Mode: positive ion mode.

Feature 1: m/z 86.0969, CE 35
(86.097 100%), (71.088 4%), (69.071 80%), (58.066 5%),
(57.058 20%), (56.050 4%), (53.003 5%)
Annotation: Precursor loses NH3 to 69.071. Fragments with one fitting formula: 69.071 C5H9+, 58.066 C3H8N+. RT = 6.0 min

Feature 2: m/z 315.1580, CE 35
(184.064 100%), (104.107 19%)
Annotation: Fragments with one fitting formula: 104.107 C5H14NO+. Often a marker: 104.107 (choline); isomers are possible. Formula candidates: C13H24N4O3P+, score 0.25. RT = 6.0 min

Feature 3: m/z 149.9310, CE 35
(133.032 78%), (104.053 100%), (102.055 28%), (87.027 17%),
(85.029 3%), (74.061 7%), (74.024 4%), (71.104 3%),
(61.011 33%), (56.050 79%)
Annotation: Unassigned. The spectrum may be mixed. RT = 6.0 min

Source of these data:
Organism or sample type: Bacteroides fragilis
Instrument: Thermo Q-Exactive HF
Sample: method: HILIC-HRMS; treatment: 13C-labelled inulin tracer; material: microbial cells; strain: ATCC 25285; time: 24 h
Dataset: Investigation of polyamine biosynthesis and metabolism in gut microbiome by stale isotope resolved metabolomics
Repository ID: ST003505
